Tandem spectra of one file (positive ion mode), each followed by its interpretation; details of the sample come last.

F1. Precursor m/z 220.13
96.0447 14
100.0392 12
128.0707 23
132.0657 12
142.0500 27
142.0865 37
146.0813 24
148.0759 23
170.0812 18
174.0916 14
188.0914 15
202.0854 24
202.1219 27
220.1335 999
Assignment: By mass alone: 146.0813 C6H12NO3+, 142.0865 C7H12NO2+, 132.0657 C5H10NO3+, 128.0707 C6H10NO2+, 100.0392 C4H6NO2+, 96.0447 C5H6NO+. Elutes at 2.5 min.

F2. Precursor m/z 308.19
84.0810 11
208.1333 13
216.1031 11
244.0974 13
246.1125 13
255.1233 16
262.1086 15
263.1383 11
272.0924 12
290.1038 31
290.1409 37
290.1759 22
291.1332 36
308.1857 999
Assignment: By mass alone: 84.0810 C5H10N+. Possible markers: 84.0810 (lysine or pipecolate immonium). Elutes at 2.6 min.

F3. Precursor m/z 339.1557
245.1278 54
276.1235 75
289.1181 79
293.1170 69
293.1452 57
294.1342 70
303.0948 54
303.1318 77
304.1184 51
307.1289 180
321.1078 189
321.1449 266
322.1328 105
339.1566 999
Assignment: Unknown. Elutes at 2.7 min.

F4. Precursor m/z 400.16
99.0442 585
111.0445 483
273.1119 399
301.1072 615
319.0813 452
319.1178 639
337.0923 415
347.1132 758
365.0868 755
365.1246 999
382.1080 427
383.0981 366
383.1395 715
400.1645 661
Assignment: By mass alone: 111.0445 C6H7O2+, 99.0442 C5H7O2+. Elutes at 2.7 min.

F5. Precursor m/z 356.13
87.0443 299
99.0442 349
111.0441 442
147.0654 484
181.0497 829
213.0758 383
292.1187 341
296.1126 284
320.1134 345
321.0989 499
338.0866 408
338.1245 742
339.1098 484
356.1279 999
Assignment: Probably not a sample metabolite as such: calcium adduct ion, CaC11H28N2O6S+. (p = 0.53). Elutes at 2.6 min.

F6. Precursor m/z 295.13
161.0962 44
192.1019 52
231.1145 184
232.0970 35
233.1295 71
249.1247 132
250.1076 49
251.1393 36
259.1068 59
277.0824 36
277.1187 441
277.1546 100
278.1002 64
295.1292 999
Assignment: Unassigned. Elutes at 2.5 min.

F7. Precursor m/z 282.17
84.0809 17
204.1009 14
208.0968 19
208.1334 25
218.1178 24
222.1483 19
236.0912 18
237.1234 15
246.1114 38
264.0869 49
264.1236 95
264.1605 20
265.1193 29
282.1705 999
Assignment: By mass alone: 84.0809 C5H10N+. Possible markers: 84.0809 (lysine or pipecolate immonium). Elutes at 2.6 min.

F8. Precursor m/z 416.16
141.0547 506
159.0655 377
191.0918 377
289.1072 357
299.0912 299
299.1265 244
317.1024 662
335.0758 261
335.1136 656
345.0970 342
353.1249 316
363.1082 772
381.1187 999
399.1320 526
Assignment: By mass alone: 159.0655 C7H11O4+, 141.0547 C7H9O3+. Elutes at 2.5 min.

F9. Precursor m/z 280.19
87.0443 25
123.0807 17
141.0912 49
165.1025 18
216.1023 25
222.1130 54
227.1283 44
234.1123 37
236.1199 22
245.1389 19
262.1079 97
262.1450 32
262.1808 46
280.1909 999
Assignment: By mass alone: 141.0912 C8H13O2+, 123.0807 C8H11O+, 87.0443 C4H7O2+. Elutes at 2.8 min.

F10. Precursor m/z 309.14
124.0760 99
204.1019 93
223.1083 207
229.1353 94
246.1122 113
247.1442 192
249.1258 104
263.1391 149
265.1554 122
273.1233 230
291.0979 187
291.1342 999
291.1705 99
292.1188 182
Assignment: Reads as metal adduct ion. (p = 0.69). Elutes at 2.6 min.

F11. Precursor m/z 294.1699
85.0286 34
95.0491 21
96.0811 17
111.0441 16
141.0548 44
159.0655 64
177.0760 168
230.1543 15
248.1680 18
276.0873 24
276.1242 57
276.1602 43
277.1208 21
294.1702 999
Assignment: By mass alone: 159.0655 C7H11O4+, 141.0548 C7H9O3+, 111.0441 C6H7O2+, 96.0811 C6H10N+, 95.0491 C6H7O+, 85.0286 C4H5O2+. Elutes at 2.6 min.

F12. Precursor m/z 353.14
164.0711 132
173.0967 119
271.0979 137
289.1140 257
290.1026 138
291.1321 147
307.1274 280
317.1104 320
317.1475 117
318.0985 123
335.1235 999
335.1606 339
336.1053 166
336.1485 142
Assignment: Reads as metal adduct ion. (p = 0.64). Elutes at 2.7 min.

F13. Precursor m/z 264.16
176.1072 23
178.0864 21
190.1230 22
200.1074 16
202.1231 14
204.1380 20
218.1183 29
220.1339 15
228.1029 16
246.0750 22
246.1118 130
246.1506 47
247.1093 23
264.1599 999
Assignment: Unassigned. Elutes at 2.6 min.

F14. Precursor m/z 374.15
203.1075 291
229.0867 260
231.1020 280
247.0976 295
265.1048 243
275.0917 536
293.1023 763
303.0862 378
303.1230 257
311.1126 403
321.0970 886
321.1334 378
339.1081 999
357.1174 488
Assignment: Probably not a sample metabolite as such: calcium adduct ion, CaC15H28NO7+. (p = 0.87). Elutes at 2.6 min.

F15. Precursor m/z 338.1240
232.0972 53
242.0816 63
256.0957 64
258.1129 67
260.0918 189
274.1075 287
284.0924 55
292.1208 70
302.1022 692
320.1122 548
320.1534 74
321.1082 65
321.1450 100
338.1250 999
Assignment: Unknown. Elutes at 2.5 min.

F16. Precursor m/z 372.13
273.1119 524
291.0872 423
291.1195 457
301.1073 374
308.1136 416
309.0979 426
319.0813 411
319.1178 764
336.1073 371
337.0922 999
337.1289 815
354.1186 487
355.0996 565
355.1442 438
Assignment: Unassigned. Elutes at 2.7 min.

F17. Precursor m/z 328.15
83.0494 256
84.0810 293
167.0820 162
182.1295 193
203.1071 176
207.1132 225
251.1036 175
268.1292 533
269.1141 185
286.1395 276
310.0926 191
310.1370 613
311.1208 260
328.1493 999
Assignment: By mass alone: 167.0820 C8H11N2O2+, 84.0810 C5H10N+, 83.0494 C5H7O+. Possible markers: 84.0810 (lysine or pipecolate immonium). Elutes at 2.5 min.

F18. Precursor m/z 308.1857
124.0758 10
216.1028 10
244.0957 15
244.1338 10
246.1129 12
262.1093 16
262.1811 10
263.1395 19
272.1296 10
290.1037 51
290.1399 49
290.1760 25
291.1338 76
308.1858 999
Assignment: By mass alone: 124.0758 C7H10NO+. Elutes at 2.7 min.

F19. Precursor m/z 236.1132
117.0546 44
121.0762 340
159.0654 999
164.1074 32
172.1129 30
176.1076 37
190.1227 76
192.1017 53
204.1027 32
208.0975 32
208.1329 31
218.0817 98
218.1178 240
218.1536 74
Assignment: By mass alone: 159.0654 C7H11O4+, 121.0762 C7H9N2+. Elutes at 2.6 min.

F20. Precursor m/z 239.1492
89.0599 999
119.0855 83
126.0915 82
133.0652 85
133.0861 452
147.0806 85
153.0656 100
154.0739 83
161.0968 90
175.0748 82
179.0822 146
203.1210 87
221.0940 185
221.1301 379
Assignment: By mass alone: 153.0656 C7H9N2O2+, 133.0861 C6H13O3+, 126.0915 C7H12NO+, 89.0599 C4H9O2+. Possible markers: 133.0861 (polyethylene glycol unit), 89.0599 (polyethylene glycol unit). Elutes at 2.5 min.

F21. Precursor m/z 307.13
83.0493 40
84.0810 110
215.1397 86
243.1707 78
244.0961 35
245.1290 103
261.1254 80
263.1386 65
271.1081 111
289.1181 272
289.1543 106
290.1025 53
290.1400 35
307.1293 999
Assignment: By mass alone: 84.0810 C5H10N+, 83.0493 C5H7O+. Possible markers: 84.0810 (lysine or pipecolate immonium). Elutes at 2.6 min.

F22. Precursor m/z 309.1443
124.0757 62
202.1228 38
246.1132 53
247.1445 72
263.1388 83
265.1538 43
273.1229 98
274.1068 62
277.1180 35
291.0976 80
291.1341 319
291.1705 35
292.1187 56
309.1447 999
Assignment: By mass alone: 124.0757 C7H10NO+. Elutes at 2.7 min.

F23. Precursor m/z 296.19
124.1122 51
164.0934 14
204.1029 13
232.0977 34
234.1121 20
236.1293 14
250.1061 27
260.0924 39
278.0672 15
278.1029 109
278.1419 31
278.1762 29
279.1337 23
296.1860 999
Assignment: By mass alone: 164.0934 C7H10N5+, 124.1122 C8H14N+. Elutes at 2.5 min.

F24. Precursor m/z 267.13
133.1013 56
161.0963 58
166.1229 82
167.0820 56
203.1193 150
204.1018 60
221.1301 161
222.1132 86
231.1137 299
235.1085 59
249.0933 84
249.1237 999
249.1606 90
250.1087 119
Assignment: Probably not a sample metabolite as such: calcium adduct ion, CaC10H27O3S+. (p = 0.51). Elutes at 2.5 min.

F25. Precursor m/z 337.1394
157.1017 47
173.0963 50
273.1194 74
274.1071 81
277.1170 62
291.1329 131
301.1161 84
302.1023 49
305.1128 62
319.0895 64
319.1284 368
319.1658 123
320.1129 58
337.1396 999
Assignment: By mass alone: 157.1017 C12H13+. Elutes at 2.7 min.

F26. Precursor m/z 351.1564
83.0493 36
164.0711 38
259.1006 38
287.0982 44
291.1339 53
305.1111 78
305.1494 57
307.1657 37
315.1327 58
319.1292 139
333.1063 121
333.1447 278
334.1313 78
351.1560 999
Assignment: By mass alone: 83.0493 C5H7O+. Elutes at 2.7 min.

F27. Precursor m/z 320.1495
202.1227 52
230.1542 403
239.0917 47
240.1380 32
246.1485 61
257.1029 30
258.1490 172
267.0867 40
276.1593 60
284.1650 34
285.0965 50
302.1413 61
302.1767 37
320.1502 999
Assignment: No confident match or formula. Elutes at 2.7 min.

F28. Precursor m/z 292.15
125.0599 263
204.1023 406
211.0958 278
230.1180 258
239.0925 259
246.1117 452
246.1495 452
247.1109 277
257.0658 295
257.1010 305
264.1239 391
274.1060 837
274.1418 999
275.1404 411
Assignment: By mass alone: 125.0599 C7H9O2+. Elutes at 2.5 min.

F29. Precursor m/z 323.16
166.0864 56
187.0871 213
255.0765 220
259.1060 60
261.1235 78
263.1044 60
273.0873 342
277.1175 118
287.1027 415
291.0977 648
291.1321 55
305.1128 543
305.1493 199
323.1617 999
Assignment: By mass alone: 166.0864 C9H12NO2+. Elutes at 2.7 min.

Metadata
Source given for the study: environmental samples
Mass spectrometer: Q Exactive
Run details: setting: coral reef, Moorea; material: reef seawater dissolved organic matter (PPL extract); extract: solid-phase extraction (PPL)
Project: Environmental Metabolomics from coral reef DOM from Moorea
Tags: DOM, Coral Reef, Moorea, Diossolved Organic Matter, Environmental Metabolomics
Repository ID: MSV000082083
